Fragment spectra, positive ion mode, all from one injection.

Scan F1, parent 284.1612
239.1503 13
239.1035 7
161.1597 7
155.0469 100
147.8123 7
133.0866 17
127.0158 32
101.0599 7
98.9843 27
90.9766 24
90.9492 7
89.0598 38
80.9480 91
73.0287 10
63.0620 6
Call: Low-mass fragments fit 133.0866 C6H13O3+, 101.0599 C5H9O2+, 89.0598 C4H9O2+, 73.0287 C3H5O2+. Elutes at 4.5 min.

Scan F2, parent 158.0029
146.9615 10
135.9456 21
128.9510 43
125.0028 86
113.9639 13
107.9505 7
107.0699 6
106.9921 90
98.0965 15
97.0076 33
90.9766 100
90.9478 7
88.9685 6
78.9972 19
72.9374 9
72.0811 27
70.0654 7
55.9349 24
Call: No annotation. Elutes at 4.5 min.

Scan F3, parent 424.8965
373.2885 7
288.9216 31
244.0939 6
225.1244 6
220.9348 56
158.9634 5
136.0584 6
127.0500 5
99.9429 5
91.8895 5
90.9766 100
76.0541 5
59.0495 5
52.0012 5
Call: Low-mass fragments fit 127.0500 C5H7N2O2+, 59.0495 C3H7O+. Elutes at 4.6 min.

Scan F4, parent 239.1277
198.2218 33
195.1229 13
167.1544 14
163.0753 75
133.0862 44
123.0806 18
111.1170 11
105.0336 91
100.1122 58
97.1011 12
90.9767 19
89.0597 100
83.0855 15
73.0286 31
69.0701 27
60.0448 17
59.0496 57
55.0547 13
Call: Assigned ions: 163.0753 C10H11O2+, 105.0336 C7H5O+, 89.0597 C4H9O2+, 59.0496 C3H7O+. Ion C13H19O4+, likely [M+H]+ of C13H18O4; structure open. Elutes at 4.9 min.

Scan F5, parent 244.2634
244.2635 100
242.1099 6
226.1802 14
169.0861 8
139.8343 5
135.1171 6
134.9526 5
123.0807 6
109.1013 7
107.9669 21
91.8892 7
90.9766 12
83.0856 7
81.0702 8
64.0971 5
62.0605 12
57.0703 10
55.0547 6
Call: Tentative composition C15H34NO+. A better scan would help confirm this. Elutes at 5.2 min.

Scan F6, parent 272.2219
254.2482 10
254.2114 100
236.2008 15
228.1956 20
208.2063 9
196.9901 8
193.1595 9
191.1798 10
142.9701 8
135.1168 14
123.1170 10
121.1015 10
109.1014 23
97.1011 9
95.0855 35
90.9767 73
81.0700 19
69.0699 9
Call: Precursor loses H2O to 254.2114, 2 H2O to 236.2008. Fragment formulas: 254.2114 C15H28NO2+, 109.1014 C8H13+, 95.0855 C7H11+. Ion C15H30NO3+, likely [M+H]+ of C15H29NO3; structure open. Elutes at 5.4 min.

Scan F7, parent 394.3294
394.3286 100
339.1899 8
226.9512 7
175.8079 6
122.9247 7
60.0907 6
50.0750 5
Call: Composition C22H45NNaO3+; not identified further. Another ion of the same compound would help confirm this. Elutes at 6.6 min.

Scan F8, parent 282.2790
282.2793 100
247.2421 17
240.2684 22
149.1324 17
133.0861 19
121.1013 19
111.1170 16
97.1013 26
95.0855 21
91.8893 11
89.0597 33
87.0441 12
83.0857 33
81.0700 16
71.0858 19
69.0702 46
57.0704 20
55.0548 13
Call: Precursor loses H2O + NH3 to 247.2421, C2H2O to 240.2684. Fragment formulas: 240.2684 C16H34N+, 97.1013 C7H13+, 95.0855 C7H11+, 83.0857 C6H11+, 69.0702 C5H9+, 57.0704 C4H9+. Composition C18H36NO+; not identified further. Class: Fatty Acyls. Elutes at 7.6 min.

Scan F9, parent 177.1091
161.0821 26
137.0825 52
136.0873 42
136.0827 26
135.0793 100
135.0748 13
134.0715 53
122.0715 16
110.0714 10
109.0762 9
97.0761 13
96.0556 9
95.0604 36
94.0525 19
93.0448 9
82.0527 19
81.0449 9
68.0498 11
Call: Low-mass fragments fit 96.0556 C4H6N3+, 95.0604 C5H7N2+. Elutes at 8.4 min.

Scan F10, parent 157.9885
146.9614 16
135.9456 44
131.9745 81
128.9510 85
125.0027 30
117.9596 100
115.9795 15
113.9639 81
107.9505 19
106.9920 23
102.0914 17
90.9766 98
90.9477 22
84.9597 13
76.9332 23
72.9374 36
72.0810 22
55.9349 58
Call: Likely inorganic or metal-containing ion. Elutes at 8.7 min.

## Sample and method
Mass spectrometer: Q Exactive
Study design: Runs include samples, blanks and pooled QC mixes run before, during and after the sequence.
Project: Laboratory UC Berkeley Metabolomics
Repository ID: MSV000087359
